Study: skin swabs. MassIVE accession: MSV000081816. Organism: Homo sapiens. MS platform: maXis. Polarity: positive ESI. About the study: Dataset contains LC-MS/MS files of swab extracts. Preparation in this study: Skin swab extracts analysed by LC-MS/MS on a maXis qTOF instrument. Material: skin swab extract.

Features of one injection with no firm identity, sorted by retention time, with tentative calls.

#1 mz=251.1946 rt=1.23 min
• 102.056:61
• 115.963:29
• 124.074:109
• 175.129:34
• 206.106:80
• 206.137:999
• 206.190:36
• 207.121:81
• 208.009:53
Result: Neutral losses: C2H7N to 206.137. Candidate ion formulas, none certain: C11H27N2O4+ (score 0.13, explains 52%).

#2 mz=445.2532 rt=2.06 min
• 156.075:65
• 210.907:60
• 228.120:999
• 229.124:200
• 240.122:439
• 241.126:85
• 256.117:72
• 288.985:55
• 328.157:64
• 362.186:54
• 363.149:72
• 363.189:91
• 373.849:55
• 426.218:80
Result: Candidate ion formulas, none certain: C21H37N2O8+ (score 0.42, explains 65%).

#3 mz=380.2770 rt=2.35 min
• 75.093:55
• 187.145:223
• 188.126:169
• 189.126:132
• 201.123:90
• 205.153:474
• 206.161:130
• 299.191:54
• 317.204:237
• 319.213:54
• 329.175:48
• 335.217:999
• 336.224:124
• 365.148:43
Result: Neutral losses: C2H7N to 335.217. Fragments with one fitting formula: 75.093 C3H11N2+.

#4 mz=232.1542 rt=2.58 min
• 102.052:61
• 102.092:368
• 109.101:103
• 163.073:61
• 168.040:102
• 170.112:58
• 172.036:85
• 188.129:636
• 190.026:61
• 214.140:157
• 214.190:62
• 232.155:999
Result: Ion formula probably C11H22NO4+. (p = 0.51).
Peak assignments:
  102.092 = C5H12NO+
  109.101 = C8H13+
  188.129 = C9H18NO3+ (C2H4O lost)
  232.155 = precursor

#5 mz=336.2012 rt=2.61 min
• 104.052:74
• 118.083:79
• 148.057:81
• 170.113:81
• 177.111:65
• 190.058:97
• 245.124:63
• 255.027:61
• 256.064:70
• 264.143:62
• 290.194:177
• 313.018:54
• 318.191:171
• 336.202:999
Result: Neutral losses: H2O to 318.191, CH2O2 to 290.194.

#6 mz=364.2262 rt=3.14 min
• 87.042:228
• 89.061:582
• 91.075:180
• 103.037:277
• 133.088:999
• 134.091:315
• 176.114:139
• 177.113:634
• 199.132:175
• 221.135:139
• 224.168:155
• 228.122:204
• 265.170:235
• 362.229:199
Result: Fragments with one fitting formula: 103.037 C4H7O3+, 91.075 C4H11O2+, 89.061 C4H9O2+, 87.042 C4H7O2+.

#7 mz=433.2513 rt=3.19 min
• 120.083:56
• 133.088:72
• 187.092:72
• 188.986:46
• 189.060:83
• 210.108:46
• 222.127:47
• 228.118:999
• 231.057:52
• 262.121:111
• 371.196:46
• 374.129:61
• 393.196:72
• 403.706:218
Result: [2M+Na]+ of C9H19NO4; a weak lead is Dexpanthenol, CC(C)(CO)C(O)C(=O)NCCCO or something close to it. This ion alone may not settle the call. (p = 0.55).
Peak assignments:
  187.092 = C7H16NaO4+
  210.108 = C9H17NNaO3+
  228.118 = C9H19NNaO4+

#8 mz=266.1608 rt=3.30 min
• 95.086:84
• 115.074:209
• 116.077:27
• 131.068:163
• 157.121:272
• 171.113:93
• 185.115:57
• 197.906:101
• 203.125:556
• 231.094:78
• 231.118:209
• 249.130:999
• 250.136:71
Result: Candidate ion formulas, none certain: C11H24NO6+ (score 0.25, explains 60%).
